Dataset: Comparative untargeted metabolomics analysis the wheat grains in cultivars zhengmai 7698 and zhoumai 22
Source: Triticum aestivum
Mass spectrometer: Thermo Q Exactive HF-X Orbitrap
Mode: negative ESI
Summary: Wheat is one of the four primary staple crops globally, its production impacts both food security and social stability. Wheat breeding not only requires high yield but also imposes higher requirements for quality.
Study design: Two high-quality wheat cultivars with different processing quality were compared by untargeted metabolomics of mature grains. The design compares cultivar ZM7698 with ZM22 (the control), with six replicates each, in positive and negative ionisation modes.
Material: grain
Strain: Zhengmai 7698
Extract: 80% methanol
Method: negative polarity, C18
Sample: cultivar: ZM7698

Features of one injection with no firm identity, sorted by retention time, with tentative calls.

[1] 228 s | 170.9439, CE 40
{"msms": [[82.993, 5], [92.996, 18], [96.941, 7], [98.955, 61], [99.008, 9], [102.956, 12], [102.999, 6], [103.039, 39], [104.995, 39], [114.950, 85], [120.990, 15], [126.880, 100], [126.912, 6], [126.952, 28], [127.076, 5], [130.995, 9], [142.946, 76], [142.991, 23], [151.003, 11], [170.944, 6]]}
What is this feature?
No confident formula. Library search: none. The spectrum may be mixed.

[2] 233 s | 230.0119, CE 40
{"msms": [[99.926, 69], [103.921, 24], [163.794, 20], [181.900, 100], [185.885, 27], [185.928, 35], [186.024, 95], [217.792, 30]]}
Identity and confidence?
Reads as inorganic or metal-containing ion. The spectrum may be mixed.

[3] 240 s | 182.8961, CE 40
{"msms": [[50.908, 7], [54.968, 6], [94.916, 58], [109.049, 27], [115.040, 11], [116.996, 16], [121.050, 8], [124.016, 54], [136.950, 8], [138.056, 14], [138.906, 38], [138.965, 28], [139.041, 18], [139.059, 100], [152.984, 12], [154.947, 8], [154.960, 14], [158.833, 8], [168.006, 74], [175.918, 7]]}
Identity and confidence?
Precursor loses CO2 to 138.906. No confident formula. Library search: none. The spectrum may be mixed.

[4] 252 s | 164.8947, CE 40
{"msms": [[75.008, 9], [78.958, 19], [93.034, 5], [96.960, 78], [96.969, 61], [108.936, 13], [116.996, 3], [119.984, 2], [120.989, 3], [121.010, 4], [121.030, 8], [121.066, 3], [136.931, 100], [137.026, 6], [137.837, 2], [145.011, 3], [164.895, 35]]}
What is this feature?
Reads as inorganic or metal-containing ion. The spectrum may be mixed.

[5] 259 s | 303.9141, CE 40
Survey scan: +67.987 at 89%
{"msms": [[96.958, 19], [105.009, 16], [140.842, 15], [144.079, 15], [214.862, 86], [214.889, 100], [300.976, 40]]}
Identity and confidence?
Reads as inorganic or metal-containing ion.

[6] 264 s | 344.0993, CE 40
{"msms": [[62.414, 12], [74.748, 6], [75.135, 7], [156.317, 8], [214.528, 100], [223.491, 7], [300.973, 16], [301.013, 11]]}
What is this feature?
Ion formula C14H18NO9-; adduct and structure open. A better scan would help confirm this. Some main peaks are unassigned, so the spectrum may be mixed.

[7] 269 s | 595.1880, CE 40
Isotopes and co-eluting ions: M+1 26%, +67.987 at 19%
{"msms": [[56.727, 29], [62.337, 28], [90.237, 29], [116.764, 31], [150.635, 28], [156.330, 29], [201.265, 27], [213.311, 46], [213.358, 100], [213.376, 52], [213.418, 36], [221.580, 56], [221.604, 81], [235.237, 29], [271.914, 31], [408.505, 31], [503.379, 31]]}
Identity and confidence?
Ion formula C24H35O17-; adduct and structure open. A better scan would help confirm this. Some main peaks are unassigned, so the spectrum may be mixed.

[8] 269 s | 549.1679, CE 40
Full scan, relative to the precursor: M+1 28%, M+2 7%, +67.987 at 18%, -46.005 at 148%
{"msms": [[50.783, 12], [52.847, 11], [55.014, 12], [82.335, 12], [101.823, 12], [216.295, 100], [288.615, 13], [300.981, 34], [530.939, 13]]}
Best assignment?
Ion formula probably C19H33O18-. Some main peaks are unassigned, so the spectrum may be mixed.

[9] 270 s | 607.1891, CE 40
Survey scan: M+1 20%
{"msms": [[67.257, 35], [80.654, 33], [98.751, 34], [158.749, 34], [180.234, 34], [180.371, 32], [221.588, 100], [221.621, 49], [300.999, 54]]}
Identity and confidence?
Ion formula probably C25H35O17-. This ion alone may not settle the call. Some main peaks are unassigned, so the spectrum may be mixed.

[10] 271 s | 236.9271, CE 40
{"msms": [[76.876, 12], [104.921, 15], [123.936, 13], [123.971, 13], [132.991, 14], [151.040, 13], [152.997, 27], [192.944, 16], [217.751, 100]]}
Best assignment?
Reads as inorganic or metal-containing ion.

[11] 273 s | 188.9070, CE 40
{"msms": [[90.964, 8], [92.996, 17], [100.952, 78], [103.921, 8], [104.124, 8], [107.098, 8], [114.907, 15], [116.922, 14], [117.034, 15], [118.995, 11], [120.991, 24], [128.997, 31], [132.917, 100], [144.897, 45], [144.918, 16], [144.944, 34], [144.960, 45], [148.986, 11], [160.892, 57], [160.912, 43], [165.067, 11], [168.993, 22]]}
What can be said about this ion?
Reads as inorganic or metal-containing ion. The spectrum may be mixed.

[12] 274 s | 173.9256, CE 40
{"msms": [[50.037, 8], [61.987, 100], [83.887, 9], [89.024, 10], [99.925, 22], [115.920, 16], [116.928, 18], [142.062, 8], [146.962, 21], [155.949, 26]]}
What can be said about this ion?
Reads as inorganic or metal-containing ion. The spectrum may be mixed.

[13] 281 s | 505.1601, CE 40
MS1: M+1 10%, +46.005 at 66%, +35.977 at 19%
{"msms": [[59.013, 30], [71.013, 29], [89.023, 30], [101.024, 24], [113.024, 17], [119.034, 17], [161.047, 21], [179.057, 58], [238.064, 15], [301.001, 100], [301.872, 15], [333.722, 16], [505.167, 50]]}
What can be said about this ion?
No confident formula. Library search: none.

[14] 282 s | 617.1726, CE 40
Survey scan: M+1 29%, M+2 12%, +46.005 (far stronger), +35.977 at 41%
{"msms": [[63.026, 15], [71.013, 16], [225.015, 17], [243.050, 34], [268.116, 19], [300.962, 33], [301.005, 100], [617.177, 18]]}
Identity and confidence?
Ion formula probably C24H34NaO17-. This ion alone may not settle the call.

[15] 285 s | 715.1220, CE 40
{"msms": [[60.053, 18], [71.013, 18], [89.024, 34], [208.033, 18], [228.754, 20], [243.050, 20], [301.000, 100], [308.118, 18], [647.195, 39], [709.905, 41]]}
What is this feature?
No confident formula. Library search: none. The spectrum may be mixed.

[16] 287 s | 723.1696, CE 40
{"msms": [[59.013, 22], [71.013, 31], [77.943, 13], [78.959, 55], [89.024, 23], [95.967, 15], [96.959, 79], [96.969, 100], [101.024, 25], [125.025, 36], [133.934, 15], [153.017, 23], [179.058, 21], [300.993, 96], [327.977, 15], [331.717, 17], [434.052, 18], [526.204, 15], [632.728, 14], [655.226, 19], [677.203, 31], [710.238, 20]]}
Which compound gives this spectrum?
No confident formula. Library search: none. The spectrum may be mixed.

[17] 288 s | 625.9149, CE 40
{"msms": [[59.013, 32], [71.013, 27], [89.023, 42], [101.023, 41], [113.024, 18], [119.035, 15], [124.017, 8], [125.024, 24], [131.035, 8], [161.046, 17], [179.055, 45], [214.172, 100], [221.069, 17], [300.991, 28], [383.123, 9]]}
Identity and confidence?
No confident formula. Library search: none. The spectrum may be mixed.

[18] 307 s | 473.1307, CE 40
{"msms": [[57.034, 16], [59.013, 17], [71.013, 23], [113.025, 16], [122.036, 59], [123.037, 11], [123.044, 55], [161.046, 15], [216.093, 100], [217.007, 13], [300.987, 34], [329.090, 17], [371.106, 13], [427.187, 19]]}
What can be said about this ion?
No confident formula. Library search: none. The spectrum may be mixed.

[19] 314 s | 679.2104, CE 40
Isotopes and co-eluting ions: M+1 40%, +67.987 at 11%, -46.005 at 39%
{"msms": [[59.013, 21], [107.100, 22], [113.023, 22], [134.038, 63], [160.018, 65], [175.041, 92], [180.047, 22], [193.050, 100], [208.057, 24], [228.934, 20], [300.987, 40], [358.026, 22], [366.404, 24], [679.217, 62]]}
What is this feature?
No confident formula. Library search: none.

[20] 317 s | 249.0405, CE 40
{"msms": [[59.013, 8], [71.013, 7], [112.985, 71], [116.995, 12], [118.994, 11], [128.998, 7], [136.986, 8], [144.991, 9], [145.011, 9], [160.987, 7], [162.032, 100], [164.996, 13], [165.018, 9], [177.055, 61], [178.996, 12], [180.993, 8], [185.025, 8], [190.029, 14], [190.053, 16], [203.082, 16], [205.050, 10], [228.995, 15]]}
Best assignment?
Ion formula C12H9O6-; adduct and structure open. The spectrum may be mixed.

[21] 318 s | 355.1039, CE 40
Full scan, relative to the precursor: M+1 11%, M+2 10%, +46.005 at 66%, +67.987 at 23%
{"msms": [[59.013, 7, "C2H3O2-"], [123.046, 5], [134.036, 53, "C8H6O2-•"], [137.024, 6, "C7H5O3-"], [149.049, 6], [149.061, 19], [160.017, 7], [167.036, 17], [175.041, 10], [175.932, 5], [178.027, 27, "C9H6O4-•"], [180.068, 6], [193.050, 100, "C10H9O4-"], [215.747, 7], [215.771, 37], [235.063, 9], [287.037, 8], [287.152, 20], [295.085, 5], [300.982, 12], [309.137, 6], [355.106, 24]]}
What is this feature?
Ion formula C16H19O9-; adduct and structure open. A better scan would help confirm this.

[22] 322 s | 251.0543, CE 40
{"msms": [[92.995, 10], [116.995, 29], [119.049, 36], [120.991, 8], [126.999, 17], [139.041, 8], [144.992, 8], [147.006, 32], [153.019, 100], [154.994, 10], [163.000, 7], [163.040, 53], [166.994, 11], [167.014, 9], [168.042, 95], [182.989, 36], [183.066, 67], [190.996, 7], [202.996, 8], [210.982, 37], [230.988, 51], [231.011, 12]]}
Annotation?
Precursor loses C5H8 to 182.989. No confident formula. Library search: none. The spectrum may be mixed.
